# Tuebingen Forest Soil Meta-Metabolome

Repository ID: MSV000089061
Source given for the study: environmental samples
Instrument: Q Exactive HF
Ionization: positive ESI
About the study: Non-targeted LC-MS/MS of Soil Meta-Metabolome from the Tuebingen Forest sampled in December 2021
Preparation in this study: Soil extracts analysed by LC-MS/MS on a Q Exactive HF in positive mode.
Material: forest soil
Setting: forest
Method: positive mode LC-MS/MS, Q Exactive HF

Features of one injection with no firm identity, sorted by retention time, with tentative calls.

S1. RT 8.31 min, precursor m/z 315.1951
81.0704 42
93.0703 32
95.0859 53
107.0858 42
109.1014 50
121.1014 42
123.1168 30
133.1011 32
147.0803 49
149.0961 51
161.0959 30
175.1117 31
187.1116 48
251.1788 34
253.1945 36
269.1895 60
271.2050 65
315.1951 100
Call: Ion C20H27O3+, likely [M+H]+ of C20H26O3; structure open. Class: Prenol lipids.
Annotated peaks: 315.1951: C20H27O3+ (precursor); 271.2050: C19H27O+ (loss of CO2); 269.1895: C19H25O+ (loss of CH2O2); 253.1945: C19H25+ (loss of CH2O3); 251.1788: C19H23+ (loss of CH2O2 + H2O); 187.1116: C13H15O+ (loss of C7H12O2); 175.1117: C12H15O+ (loss of C8H12O2); 161.0959: C11H13O+ (loss of C9H14O2); 149.0961: C10H13O+ (loss of C10H14O2); 147.0803: C10H11O+ (loss of C10H16O2); 109.1014: C8H13+; 107.0858: C8H11+; 95.0859: C7H11+; 93.0703: C7H9+; 81.0704: C6H9+

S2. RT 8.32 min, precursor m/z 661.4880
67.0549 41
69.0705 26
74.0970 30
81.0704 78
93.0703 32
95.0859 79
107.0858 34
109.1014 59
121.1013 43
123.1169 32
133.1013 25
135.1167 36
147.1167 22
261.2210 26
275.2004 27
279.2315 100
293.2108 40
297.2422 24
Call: Low-mass fragments fit 109.1014 C8H13+, 107.0858 C8H11+, 95.0859 C7H11+, 93.0703 C7H9+, 81.0704 C6H9+. Formula: undetermined. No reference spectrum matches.

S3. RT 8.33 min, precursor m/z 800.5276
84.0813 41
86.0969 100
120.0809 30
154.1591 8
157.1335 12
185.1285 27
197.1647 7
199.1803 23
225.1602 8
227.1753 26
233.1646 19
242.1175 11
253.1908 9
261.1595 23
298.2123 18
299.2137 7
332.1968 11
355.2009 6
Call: Tentative composition C42H70N7O8+.
Annotated peaks: 332.1968: C18H26N3O3+; 298.2123: C15H28N3O3+; 261.1595: C15H21N2O2+; 253.1908: C14H25N2O2+; 242.1175: C15H16NO2+; 233.1646: C14H21N2O+; 227.1753: C12H23N2O2+; 225.1602: C12H21N2O2+; 199.1803: C11H23N2O+; 197.1647: C11H21N2O+; 185.1285: C9H17N2O2+; 157.1335: C8H17N2O+; 154.1591: C10H20N+; 120.0809: C8H10N+; 86.0969: C5H12N+; 84.0813: C5H10N+

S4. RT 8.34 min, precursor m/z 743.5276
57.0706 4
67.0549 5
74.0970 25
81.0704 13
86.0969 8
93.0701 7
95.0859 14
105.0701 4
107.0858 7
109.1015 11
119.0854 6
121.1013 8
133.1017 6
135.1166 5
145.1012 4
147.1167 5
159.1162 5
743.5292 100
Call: Low-mass fragments fit 119.0854 C9H11+, 109.1015 C8H13+, 107.0858 C8H11+, 105.0701 C8H9+, 95.0859 C7H11+, 93.0701 C7H9+, 86.0969 C5H12N+, 81.0704 C6H9+. Often a marker: 86.0969 (leucine or isoleucine immonium); isomers are possible. Formula: undetermined. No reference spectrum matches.

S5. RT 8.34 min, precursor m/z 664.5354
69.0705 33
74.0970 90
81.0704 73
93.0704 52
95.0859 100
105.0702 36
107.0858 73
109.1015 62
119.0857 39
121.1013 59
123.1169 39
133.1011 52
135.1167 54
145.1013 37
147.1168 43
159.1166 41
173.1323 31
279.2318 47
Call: Composition C36H74NO9+; not identified further. This scan alone may not settle the call.
Annotated peaks: 279.2318: C18H31O2+; 173.1323: C13H17+; 119.0857: C9H11+; 109.1015: C8H13+; 107.0858: C8H11+; 105.0702: C8H9+; 95.0859: C7H11+; 93.0704: C7H9+; 81.0704: C6H9+; 69.0705: C5H9+

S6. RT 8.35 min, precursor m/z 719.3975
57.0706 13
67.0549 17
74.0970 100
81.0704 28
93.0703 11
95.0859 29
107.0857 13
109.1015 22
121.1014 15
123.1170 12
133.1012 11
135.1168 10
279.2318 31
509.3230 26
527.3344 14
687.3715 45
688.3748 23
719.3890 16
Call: Tentative composition C37H60NaO12+. This scan alone may not settle the call.
Annotated peaks: 687.3715: C36H56NaO11+ (loss of CH4O); 527.3344: C30H48NaO6+ (loss of C7H12O6); 509.3230: C30H46NaO5+; 279.2318: C18H31O2+; 109.1015: C8H13+; 107.0857: C8H11+; 95.0859: C7H11+; 93.0703: C7H9+; 81.0704: C6H9+; 67.0549: C5H7+; 57.0706: C4H9+

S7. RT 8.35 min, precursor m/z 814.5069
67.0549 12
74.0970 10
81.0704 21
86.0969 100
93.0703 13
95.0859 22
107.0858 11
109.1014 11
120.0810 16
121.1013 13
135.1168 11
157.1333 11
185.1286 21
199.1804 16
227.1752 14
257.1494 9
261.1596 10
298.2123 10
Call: Low-mass fragments fit 157.1333 C8H17N2O+, 120.0810 C8H10N+, 109.1014 C8H13+, 107.0858 C8H11+, 95.0859 C7H11+, 93.0703 C7H9+, 86.0969 C5H12N+, 81.0704 C6H9+. Often a marker: 120.0810 (phenylalanine immonium), 86.0969 (leucine or isoleucine immonium); isomers are possible. Formula: undetermined. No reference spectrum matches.

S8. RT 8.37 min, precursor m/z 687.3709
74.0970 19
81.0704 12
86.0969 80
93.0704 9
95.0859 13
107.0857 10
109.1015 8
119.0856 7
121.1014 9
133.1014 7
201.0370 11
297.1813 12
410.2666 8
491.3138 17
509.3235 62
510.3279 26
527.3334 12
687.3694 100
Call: Low-mass fragments fit 119.0856 C9H11+, 109.1015 C8H13+, 107.0857 C8H11+, 95.0859 C7H11+, 93.0704 C7H9+, 86.0969 C5H12N+, 81.0704 C6H9+. Often a marker: 86.0969 (leucine or isoleucine immonium); isomers are possible. Formula: undetermined. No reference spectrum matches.

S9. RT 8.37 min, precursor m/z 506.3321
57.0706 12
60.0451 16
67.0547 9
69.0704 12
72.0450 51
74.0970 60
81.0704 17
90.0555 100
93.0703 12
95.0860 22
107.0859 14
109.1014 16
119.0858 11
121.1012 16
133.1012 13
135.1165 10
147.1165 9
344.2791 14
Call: Neutral losses: C6H10O5 to 344.2791. Low-mass fragments fit 119.0858 C9H11+, 109.1014 C8H13+, 107.0859 C8H11+, 95.0860 C7H11+, 93.0703 C7H9+, 90.0555 C3H8NO2+, 81.0704 C6H9+, 67.0547 C5H7+. Formula: undetermined. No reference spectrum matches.

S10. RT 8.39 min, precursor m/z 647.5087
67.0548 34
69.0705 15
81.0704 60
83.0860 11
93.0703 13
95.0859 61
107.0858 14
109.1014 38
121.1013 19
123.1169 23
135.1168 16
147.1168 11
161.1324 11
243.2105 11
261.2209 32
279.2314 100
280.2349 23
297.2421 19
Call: Tentative composition C36H71O9+. Another ion of the same compound would help confirm this.
Annotated peaks: 297.2421: C18H33O3+; 279.2314: C18H31O2+; 261.2209: C18H29O+; 243.2105: C18H27+; 161.1324: C12H17+; 109.1014: C8H13+; 107.0858: C8H11+; 95.0859: C7H11+; 93.0703: C7H9+; 83.0860: C6H11+; 81.0704: C6H9+; 69.0705: C5H9+; 67.0548: C5H7+

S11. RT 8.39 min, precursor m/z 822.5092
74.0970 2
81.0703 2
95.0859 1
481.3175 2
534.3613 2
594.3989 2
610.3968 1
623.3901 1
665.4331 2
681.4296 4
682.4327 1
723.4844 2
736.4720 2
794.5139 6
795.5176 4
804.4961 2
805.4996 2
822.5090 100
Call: Tentative composition C42H69N7NaO8+. Another ion of the same compound would help confirm this.
Annotated peaks: 822.5090: C42H69N7NaO8+ (precursor); 794.5139: C41H69N7NaO7+ (loss of CO); 736.4720: C38H63N7NaO6+ (loss of C4H6O2); 665.4331: C32H60N5NaO8+•; 623.3901: C32H52N6NaO5+ (loss of C10H17NO3); 534.3613: C23H48N7O7+; 95.0859: C7H11+; 81.0703: C6H9+; 74.0970: C4H12N+

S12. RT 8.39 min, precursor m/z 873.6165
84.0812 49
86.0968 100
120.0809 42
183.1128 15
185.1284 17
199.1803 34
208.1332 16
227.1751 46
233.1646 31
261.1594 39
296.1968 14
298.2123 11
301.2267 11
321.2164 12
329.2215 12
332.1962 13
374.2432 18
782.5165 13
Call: Low-mass fragments fit 120.0809 C8H10N+, 86.0968 C5H12N+, 84.0812 C5H10N+. Often a marker: 120.0809 (phenylalanine immonium), 86.0968 (leucine or isoleucine immonium), 84.0812 (lysine or pipecolate immonium); isomers are possible. Formula: undetermined. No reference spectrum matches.

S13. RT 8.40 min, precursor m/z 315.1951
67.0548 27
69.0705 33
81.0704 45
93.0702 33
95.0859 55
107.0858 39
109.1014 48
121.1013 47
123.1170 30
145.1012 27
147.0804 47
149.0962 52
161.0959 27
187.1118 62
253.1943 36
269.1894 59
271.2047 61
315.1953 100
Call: Tentatively CC(C)c1ccc2c(c1)C(=O)CC1C(C)(C(=O)O)CCCC21C or a related isomer (C20H26O3, [M+H]+).
Ranked candidates: CC(C)c1ccc2c(c1)C(=O)CC1C(C)(C(=O)O)CCCC21C as [M+H]+, p=0.32; CC(C)c1ccc2c(c1)C(OO)CC1C(C)(C(=O)O)CCCC21C as [M+H-H2O]+, p=0.14; CC(C)c1ccc2c(c1)C(=O)CC1C(C)(OC=O)CCCC21C as [M+H]+, p=0.10; 12-Oxograndiflorenic acid, C=C1CC23CCC4C(C)(C(=O)O)CCCC4(C)C2=CC(=O)C1C3 as [M+H]+, p=0.09; other, p=0.35
Annotated peaks: 315.1953: C20H27O3+ (precursor); 269.1894: C19H25O+ (loss of CH2O2); 253.1943: C19H25+ (loss of CH2O3); 187.1118: C13H15O+ (loss of C7H12O2); 161.0959: C11H13O+ (loss of C9H14O2); 149.0962: C10H13O+ (loss of C10H14O2); 147.0804: C10H11O+ (loss of C10H16O2); 109.1014: C8H13+; 107.0858: C8H11+; 95.0859: C7H11+; 93.0702: C7H9+; 81.0704: C6H9+; 69.0705: C5H9+; 67.0548: C5H7+

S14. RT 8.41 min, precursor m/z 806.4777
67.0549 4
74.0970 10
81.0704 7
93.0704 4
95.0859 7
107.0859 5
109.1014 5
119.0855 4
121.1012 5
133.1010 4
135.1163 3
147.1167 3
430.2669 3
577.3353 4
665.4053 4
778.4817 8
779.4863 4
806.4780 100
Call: Low-mass fragments fit 119.0855 C9H11+, 109.1014 C8H13+, 107.0859 C8H11+, 95.0859 C7H11+, 93.0704 C7H9+, 81.0704 C6H9+, 74.0970 C4H12N+. Formula: undetermined. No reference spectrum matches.

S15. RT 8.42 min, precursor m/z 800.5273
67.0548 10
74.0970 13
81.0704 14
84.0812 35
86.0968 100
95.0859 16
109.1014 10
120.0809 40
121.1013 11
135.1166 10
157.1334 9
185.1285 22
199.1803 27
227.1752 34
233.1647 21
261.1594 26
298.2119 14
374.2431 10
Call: Tentative composition C42H70N7O8+.
Annotated peaks: 298.2119: C15H28N3O3+; 261.1594: C15H21N2O2+; 233.1647: C14H21N2O+; 227.1752: C12H23N2O2+; 199.1803: C11H23N2O+; 185.1285: C9H17N2O2+; 157.1334: C8H17N2O+; 120.0809: C8H10N+; 109.1014: C8H13+; 95.0859: C7H11+; 86.0968: C5H12N+; 84.0812: C5H10N+; 81.0704: C6H9+; 74.0970: C4H12N+; 67.0548: C5H7+
